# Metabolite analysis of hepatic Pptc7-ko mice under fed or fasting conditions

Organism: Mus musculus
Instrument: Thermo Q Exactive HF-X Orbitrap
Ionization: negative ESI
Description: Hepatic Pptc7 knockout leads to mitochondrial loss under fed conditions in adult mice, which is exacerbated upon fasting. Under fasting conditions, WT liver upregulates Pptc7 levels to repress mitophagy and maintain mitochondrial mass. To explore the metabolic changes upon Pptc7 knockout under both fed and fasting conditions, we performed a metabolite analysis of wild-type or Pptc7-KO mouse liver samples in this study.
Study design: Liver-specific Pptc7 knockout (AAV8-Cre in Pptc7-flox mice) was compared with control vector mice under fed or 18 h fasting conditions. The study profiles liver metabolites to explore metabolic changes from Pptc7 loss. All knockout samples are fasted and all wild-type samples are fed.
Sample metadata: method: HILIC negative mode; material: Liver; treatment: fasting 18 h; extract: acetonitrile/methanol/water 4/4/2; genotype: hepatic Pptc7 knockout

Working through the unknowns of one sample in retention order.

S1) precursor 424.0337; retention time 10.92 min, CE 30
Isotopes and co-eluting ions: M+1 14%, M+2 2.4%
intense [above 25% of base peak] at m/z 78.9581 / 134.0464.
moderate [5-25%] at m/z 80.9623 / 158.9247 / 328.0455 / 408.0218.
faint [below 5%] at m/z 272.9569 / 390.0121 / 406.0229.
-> Best ion formula, uncertain: C11H15N5O9PS-. A better scan would help confirm this. Estimated probability 0.72.
Assigned peaks: 78.9581: O3P- | 134.0464: C5H4N5-
Possible structures for C11H16N5O9PS [M-H]- (probability): Nc1ncnc2c1ncn2C1OC(COP(=O)(O)CS(=O)(=O)O)C(O)C1O, p=0.13 | something else, p=0.87

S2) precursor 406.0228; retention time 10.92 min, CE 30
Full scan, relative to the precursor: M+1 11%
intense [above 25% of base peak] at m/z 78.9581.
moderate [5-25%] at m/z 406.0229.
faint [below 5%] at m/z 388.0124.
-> Best ion formula, uncertain: C11H13N5O8PS-. Another ion of the same compound would help confirm this. Estimated probability 0.72.
Assigned peaks: 78.9581: O3P- | 406.0229: precursor

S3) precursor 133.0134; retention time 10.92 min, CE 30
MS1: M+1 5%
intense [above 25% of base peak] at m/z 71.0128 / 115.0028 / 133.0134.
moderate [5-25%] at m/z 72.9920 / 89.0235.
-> Likely Malic acid, O=C(O)CC(O)C(=O)O or a close isomer (C4H6O5, [M-H]-). Estimated probability 0.82.
Assigned peaks: 71.0128: C3H3O2- loss of CH2O3 | 72.9920: C2HO3- loss of C2H4O2 | 89.0235: C3H5O3- loss of CO2 | 115.0028: C4H3O4- loss of H2O | 133.0134: precursor
Possible structures for C4H6O5 [M-H]- (probability): Malic acid, O=C(O)CC(O)C(=O)O, p=0.36 | 2,3-dihydroxy-4-oxobutanoic acid, O=CC(O)C(O)C(=O)O, p=0.09 | 2,4,4-trihydroxybut-3-enoic acid, O=C(O)C(O)C=C(O)O, p=0.08 | 3,4,4-trihydroxybut-2-enoic acid, O=C(O)C=C(O)C(O)O, p=0.04 | something else, p=0.43

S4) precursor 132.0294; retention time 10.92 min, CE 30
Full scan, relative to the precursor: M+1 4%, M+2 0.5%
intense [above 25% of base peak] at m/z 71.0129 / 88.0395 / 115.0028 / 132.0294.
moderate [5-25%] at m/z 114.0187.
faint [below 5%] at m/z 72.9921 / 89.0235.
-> Tentatively Aspartic acid, NC(CC(=O)O)C(=O)O or a related isomer (C4H7NO4, [M-H]-). Estimated probability 0.59.
Assigned peaks: 71.0129: C3H3O2- loss of CH3NO2 | 88.0395: C3H6NO2- loss of CO2 | 114.0187: C4H4NO3- loss of H2O | 115.0028: C4H3O4- loss of NH3 | 132.0294: precursor
Possible structures for C4H7NO4 [M-H]- (probability): Aspartic acid, NC(CC(=O)O)C(=O)O, p=0.48 | 4-amino-2-hydroxy-4-oxobutanoic acid, NC(=O)CC(O)C(=O)O, p=0.09 | something else, p=0.43

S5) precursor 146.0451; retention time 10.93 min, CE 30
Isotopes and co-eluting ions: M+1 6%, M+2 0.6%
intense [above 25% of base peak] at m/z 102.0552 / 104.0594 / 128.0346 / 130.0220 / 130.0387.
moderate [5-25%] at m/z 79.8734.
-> [M-H]- of C5H9NO4, probably glutamic acid, NC(CCC(=O)O)C(=O)O. Much of the strong signal is not assigned to this ion.

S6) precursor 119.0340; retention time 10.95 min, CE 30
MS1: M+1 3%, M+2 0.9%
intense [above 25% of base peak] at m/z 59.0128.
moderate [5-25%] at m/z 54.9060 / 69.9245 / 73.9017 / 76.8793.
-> The ion at 59.0128 would be the monomer if this is a proton-bound dimer. Losses from the precursor: C2H4O2 to 59.0128. Formula: undetermined. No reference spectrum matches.

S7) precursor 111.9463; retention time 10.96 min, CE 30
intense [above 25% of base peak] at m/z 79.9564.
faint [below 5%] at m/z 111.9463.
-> Likely inorganic or metal-containing ion. Estimated probability 0.65.

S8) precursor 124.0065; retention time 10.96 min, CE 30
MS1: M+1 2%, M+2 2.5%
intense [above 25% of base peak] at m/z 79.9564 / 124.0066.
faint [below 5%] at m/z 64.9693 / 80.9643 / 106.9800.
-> Likely inorganic or metal-containing ion. Estimated probability 0.80.

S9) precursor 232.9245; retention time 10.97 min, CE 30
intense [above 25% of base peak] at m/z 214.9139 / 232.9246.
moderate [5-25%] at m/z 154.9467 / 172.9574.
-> Likely inorganic or metal-containing ion. Estimated probability 0.80.

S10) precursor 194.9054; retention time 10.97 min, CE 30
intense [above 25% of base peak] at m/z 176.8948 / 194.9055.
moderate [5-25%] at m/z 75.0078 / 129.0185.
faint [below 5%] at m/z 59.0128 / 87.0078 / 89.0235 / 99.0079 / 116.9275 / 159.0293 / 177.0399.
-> Likely inorganic or metal-containing ion. A better scan would help confirm this. Estimated probability 0.78.

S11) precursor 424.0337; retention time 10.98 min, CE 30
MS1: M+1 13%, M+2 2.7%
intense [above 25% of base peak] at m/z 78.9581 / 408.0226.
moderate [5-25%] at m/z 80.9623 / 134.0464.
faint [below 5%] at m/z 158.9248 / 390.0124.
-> Best ion formula, uncertain: C11H15N5O9PS-. A better scan would help confirm this. Estimated probability 0.72.
Assigned peaks: 78.9581: O3P- | 134.0464: C5H4N5-
Possible structures for C11H16N5O9PS [M-H]- (probability): Nc1ncnc2c1ncn2C1OC(COP(=O)(O)CS(=O)(=O)O)C(O)C1O, p=0.13 | something else, p=0.87

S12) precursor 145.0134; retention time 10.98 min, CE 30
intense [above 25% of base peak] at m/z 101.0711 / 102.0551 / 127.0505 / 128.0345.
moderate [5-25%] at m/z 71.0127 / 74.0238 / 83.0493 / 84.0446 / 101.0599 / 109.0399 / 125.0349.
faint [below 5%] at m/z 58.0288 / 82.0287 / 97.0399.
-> Formula: undetermined. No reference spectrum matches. The spectrum may be mixed.

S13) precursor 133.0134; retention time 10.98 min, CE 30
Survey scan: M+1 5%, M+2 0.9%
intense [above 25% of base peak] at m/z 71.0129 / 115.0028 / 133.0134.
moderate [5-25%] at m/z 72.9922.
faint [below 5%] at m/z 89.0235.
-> Likely Malic acid, O=C(O)CC(O)C(=O)O or a close isomer (C4H6O5, [M-H]-). Estimated probability 0.82.
Assigned peaks: 71.0129: C3H3O2- loss of CH2O3 | 72.9922: C2HO3- loss of C2H4O2 | 89.0235: C3H5O3- loss of CO2 | 115.0028: C4H3O4- loss of H2O | 133.0134: precursor
Possible structures for C4H6O5 [M-H]- (probability): Malic acid, O=C(O)CC(O)C(=O)O, p=0.36 | 2,3-dihydroxy-4-oxobutanoic acid, O=CC(O)C(O)C(=O)O, p=0.09 | 2,4,4-trihydroxybut-3-enoic acid, O=C(O)C(O)C=C(O)O, p=0.08 | 3,4,4-trihydroxybut-2-enoic acid, O=C(O)C=C(O)C(O)O, p=0.04 | something else, p=0.43

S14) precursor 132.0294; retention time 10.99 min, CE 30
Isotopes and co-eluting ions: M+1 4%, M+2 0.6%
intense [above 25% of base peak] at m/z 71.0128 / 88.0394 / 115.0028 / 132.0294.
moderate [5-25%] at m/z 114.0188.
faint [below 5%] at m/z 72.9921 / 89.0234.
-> Tentatively Aspartic acid, NC(CC(=O)O)C(=O)O or a related isomer (C4H7NO4, [M-H]-). Estimated probability 0.59.
Assigned peaks: 71.0128: C3H3O2- loss of CH3NO2 | 72.9921: C2HO3- loss of C2H5NO | 88.0394: C3H6NO2- loss of CO2 | 114.0188: C4H4NO3- loss of H2O | 115.0028: C4H3O4- loss of NH3 | 132.0294: precursor
Possible structures for C4H7NO4 [M-H]- (probability): Aspartic acid, NC(CC(=O)O)C(=O)O, p=0.48 | 4-amino-2-hydroxy-4-oxobutanoic acid, NC(=O)CC(O)C(=O)O, p=0.09 | something else, p=0.43

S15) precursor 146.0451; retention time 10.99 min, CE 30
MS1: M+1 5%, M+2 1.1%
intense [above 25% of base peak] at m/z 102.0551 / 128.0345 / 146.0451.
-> [M-H]- of C5H9NO4, probably glutamic acid, NC(CCC(=O)O)C(=O)O. Likely class: Carboxylic acids and derivatives. Estimated probability 0.90.
Assigned peaks: 102.0551: C4H8NO2- loss of CO2 | 128.0345: C5H6NO3- loss of H2O | 146.0451: precursor
Possible structures for C5H9NO4 [M-H]- (probability): glutamic acid, NC(CCC(=O)O)C(=O)O, p=0.90 | something else, p=0.10

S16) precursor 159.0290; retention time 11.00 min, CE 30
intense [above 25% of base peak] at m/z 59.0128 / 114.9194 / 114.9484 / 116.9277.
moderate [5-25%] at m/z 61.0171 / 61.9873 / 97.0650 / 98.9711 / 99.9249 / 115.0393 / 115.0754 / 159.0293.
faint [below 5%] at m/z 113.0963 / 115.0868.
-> Ion formula C6H7O5-; adduct and structure open. Much of the strong signal is not assigned to this ion.

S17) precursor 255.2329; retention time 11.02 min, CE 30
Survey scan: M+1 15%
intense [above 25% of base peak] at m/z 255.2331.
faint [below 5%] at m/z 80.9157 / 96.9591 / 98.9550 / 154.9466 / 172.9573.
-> Ion formula C16H31O2-; adduct and structure open.

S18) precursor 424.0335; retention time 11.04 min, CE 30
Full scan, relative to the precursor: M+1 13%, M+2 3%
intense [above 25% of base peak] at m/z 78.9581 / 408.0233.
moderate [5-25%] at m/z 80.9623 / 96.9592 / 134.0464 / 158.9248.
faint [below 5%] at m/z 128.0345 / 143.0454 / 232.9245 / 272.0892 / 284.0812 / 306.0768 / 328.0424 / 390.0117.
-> Best ion formula, uncertain: C11H15N5O9PS-. Estimated probability 0.54.
Assigned peaks: 78.9581: O3P- | 96.9592: HO4S- | 134.0464: C5H4N5-

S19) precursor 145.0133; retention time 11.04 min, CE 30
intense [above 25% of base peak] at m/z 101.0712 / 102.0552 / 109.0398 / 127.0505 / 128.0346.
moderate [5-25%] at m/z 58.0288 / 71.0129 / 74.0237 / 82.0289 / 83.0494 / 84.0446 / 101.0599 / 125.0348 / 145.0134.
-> Formula: undetermined. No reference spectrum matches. The spectrum may be mixed.

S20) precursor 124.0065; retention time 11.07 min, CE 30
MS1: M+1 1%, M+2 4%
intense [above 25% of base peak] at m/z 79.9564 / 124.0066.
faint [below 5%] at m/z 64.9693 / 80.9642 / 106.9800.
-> Likely inorganic or metal-containing ion. Estimated probability 0.80.

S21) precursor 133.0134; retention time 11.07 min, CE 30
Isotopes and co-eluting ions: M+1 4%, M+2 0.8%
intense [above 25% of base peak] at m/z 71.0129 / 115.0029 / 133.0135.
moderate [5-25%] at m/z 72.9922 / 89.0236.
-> Likely Malic acid, O=C(O)CC(O)C(=O)O or a close isomer (C4H6O5, [M-H]-). Estimated probability 0.82.
Assigned peaks: 71.0129: C3H3O2- loss of CH2O3 | 72.9922: C2HO3- loss of C2H4O2 | 89.0236: C3H5O3- loss of CO2 | 115.0029: C4H3O4- loss of H2O | 133.0135: precursor
Possible structures for C4H6O5 [M-H]- (probability): Malic acid, O=C(O)CC(O)C(=O)O, p=0.36 | 2,3-dihydroxy-4-oxobutanoic acid, O=CC(O)C(O)C(=O)O, p=0.09 | 2,4,4-trihydroxybut-3-enoic acid, O=C(O)C(O)C=C(O)O, p=0.08 | 3,4,4-trihydroxybut-2-enoic acid, O=C(O)C=C(O)C(O)O, p=0.04 | something else, p=0.43

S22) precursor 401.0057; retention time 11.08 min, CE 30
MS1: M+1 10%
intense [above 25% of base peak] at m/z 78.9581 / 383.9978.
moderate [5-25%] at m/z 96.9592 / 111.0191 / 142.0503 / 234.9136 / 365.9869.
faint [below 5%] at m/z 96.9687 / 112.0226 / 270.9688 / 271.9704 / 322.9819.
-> Likely inorganic or metal-containing ion. Estimated probability 0.80.

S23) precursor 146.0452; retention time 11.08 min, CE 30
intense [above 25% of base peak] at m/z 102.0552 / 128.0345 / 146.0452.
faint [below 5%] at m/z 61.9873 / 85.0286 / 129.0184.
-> [M-H]- of C5H9NO4, probably glutamic acid, NC(CCC(=O)O)C(=O)O. Likely class: Carboxylic acids and derivatives. Estimated probability 0.90.
Assigned peaks: 102.0552: C4H8NO2- loss of CO2 | 128.0345: C5H6NO3- loss of H2O | 146.0452: precursor
Possible structures for C5H9NO4 [M-H]- (probability): glutamic acid, NC(CCC(=O)O)C(=O)O, p=0.90 | something else, p=0.10

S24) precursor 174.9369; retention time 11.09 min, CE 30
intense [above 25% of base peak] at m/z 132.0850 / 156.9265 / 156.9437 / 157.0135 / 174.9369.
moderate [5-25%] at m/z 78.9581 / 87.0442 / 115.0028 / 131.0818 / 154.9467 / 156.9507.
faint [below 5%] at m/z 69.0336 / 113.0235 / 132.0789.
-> Likely inorganic or metal-containing ion. A better scan would help confirm this. Estimated probability 0.78. The spectrum may be mixed.

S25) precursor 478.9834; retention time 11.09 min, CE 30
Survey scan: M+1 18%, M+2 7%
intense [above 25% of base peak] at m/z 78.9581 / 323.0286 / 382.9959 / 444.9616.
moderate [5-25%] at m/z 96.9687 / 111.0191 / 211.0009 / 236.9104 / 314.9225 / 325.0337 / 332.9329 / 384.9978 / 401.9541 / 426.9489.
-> Likely inorganic or metal-containing ion. Estimated probability 0.80.

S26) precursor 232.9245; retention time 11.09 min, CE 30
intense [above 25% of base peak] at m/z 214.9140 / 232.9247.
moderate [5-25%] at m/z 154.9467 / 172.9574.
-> Likely inorganic or metal-containing ion. Estimated probability 0.80.

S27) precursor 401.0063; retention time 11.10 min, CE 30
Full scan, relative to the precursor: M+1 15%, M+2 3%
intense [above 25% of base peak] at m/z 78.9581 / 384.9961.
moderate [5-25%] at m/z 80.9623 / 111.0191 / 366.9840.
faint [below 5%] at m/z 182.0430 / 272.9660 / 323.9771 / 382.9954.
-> Likely inorganic or metal-containing ion. Estimated probability 0.80.

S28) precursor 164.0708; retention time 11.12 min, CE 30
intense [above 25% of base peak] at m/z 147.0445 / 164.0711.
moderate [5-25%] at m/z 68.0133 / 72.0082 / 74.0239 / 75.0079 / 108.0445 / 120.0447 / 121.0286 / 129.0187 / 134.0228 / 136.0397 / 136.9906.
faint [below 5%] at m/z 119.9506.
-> Likely formula C9H11NO2 ([M-H]-, ion C9H10NO2-). Estimated probability 0.86.
Assigned peaks: 68.0133: C3H2NO- loss of C6H8O | 72.0082: C2H2NO2- loss of C7H8 | 74.0239: C2H4NO2- loss of C7H6 | 108.0445: C6H6NO- loss of C3H4O | 120.0447: C7H6NO- loss of C2H4O | 121.0286: C7H5O2- loss of C2H5N | 136.0397: C7H6NO2- loss of C2H4 | 147.0445: C9H7O2- loss of NH3 | 164.0711: precursor
Possible structures for C9H11NO2 [M-H]- (probability): Phenylalanine, NC(Cc1ccccc1)C(=O)O, p=0.22 | something else, p=0.78

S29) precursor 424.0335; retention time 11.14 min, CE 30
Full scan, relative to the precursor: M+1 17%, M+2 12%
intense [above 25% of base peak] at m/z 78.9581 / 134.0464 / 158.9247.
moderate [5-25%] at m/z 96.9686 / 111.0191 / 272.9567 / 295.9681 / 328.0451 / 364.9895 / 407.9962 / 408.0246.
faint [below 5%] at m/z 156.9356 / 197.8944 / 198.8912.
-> Best ion formula, uncertain: C11H15N5O9PS-. A better scan would help confirm this. Estimated probability 0.72.
Assigned peaks: 78.9581: O3P- | 96.9686: H2O4P- | 111.0191: C4H3N2O2- | 134.0464: C5H4N5- | 156.9356: CH2O5PS-
Possible structures for C11H16N5O9PS [M-H]- (probability): Nc1ncnc2c1ncn2C1OC(COP(=O)(O)CS(=O)(=O)O)C(O)C1O, p=0.13 | something else, p=0.87
